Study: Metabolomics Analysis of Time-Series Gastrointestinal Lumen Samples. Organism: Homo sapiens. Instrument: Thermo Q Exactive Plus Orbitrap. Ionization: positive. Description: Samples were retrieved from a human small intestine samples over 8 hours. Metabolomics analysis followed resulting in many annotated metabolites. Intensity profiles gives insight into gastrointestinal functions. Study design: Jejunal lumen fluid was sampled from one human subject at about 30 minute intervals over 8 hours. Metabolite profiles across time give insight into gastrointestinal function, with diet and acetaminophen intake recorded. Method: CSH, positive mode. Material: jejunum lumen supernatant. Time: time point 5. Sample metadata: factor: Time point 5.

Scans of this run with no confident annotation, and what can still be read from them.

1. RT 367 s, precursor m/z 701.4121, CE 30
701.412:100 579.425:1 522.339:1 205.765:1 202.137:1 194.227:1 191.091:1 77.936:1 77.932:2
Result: The ion is C42H63KO4P+. Another ion of the same compound would help confirm this.

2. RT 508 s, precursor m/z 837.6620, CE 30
837.661:100[C51H90NaO7+ precursor] 596.106:1 453.998:1 441.285:3[C24H41O7+] 341.191:1[C25H25O+] 200.892:1 176.994:1 93.076:1 93.069:4[C7H9+] 82.981:1
Result: Likely Sitoindoside I, CCCCCCCCCCCCCCCC(=O)OCC1OC(OC2CCC3(C)C(=CCC4C3CCC3(C)C(C(C)CCC(CC)C(C)C)CCC43)C2)C(O)C(O)C1O or a close isomer (C51H90O7, [M+Na]+). Confidence 0.81.
Structure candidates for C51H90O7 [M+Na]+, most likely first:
  Sitoindoside I, CCCCCCCCCCCCCCCC(=O)OCC1OC(OC2CCC3(C)C(=CCC4C3CCC3(C)C(C(C)CCC(CC)C(C)C)CCC43)C2)C(O)C(O)C1O 31%
  CCCCCCCCCCCCCCCC(=O)OC1C(OC2CCC3(C)C(=CCC4C3CCC3(C)C(C(C)CCC(CC)C(C)C)CCC43)C2)OC(CO)C(O)C1O 6%
  CCCCCCCCCCCCCCCC(=O)OC1C(CO)OC(OC2CCC3(C)C(=CCC4C3CCC3(C)C(C(C)CCC(CC)C(C)C)CCC43)C2)C(O)C1O 5%
  CCCCCCCCCCCCCCCC(=O)OC1C(O)C(CO)OC(OC2CCC3(C)C(=CCC4C3CCC3(C)C(C(C)CCC(CC)C(C)C)CCC43)C2)C1O 4%
  CCC(CCC(C)C1CCC2C3CC=C4CC(OC5OC(COC(=O)CCCCCCCCCCCCC(C)C)C(O)C(O)C5O)CCC4(C)C3CCC12C)C(C)C 4%
  other 50%

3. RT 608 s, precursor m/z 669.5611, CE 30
669.561:100[C45H74NaO2+ precursor] 369.354:1[C27H45+] 301.215:22[C18H30NaO2+] 200.881:1 175.149:1 161.133:2[C12H17+] 147.117:2[C11H15+] 135.117:1 95.086:1 81.070:1
Result: Tentatively the lipid CE 18:3 (C45H74O2, [M+Na]+). Confidence 0.54.

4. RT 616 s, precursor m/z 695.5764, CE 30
695.576:100[C47H76NaO2+ precursor] 615.377:1 505.651:1 327.231:30[C20H32NaO2+] 210.891:1 161.133:2[C12H17+]
Result: Probably CE 20:4, C47H76O2, as [M+Na]+. This scan alone may not settle the call. Confidence 0.75.
